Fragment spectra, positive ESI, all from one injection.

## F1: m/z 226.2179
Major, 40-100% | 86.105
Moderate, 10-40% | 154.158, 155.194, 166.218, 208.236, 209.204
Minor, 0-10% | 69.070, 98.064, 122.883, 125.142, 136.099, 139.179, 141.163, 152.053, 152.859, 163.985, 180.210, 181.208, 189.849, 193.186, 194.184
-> Best ion formula, uncertain: C14H28NO+. This scan alone may not settle the call. Some main peaks are unassigned, so the spectrum may be mixed. Elutes at 1805 s.

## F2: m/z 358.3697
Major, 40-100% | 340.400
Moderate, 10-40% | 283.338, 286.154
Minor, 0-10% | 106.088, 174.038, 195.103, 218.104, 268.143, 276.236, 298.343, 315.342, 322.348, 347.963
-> Composition C22H48NO2+; not identified further. Elutes at 1807 s.

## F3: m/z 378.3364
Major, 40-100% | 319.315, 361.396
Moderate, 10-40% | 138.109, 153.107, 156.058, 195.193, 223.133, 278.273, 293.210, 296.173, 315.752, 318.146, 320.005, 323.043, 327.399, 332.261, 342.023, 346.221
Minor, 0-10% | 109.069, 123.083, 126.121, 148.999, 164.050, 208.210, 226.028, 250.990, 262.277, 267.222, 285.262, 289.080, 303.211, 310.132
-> Composition C22H45NNaO2+; not identified further. Another ion of the same compound would help confirm this. Some main peaks are unassigned, so the spectrum may be mixed. Elutes at 1810 s.

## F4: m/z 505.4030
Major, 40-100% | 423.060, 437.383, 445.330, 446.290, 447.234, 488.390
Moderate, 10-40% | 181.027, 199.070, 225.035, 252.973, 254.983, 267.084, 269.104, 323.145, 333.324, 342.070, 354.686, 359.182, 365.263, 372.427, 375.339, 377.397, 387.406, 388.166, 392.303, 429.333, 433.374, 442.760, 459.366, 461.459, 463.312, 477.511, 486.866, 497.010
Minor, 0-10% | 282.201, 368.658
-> Best ion formula, uncertain: C30H53N2O4+. This scan alone may not settle the call. Some main peaks are unassigned, so the spectrum may be mixed. Elutes at 1811 s.

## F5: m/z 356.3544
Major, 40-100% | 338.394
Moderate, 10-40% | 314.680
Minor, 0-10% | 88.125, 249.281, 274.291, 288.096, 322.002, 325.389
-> Composition C22H46NO2+; not identified further. This scan alone may not settle the call. Some main peaks are unassigned, so the spectrum may be mixed. Elutes at 1812 s.

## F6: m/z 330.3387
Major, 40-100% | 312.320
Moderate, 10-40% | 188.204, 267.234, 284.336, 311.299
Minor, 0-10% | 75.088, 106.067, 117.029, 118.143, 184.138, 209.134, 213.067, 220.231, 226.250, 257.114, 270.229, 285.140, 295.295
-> Best ion formula, uncertain: C20H44NO2+. This scan alone may not settle the call. Some main peaks are unassigned, so the spectrum may be mixed. Elutes at 1812 s.

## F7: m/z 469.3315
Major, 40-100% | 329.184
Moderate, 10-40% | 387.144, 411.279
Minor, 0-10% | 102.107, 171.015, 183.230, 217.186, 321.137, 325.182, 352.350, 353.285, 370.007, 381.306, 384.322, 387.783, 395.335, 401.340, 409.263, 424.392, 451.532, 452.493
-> Best ion formula, uncertain: C28H46NaO4+. This scan alone may not settle the call. Some main peaks are unassigned, so the spectrum may be mixed. Elutes at 1813 s.

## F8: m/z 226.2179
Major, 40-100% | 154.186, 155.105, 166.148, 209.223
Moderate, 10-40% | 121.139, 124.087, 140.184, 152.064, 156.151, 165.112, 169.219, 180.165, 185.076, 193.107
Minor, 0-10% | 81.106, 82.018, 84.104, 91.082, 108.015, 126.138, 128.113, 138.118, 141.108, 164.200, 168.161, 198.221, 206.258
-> Best ion formula, uncertain: C14H28NO+. This scan alone may not settle the call. Some main peaks are unassigned, so the spectrum may be mixed. Elutes at 1814 s.

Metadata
Species: Homo sapiens
Instrument: LTQ Orbitrap Velos
Material: cells
Time: 48 h
Strain: HEK293T
Treatment: viral protein NSP4 plasmid
Project: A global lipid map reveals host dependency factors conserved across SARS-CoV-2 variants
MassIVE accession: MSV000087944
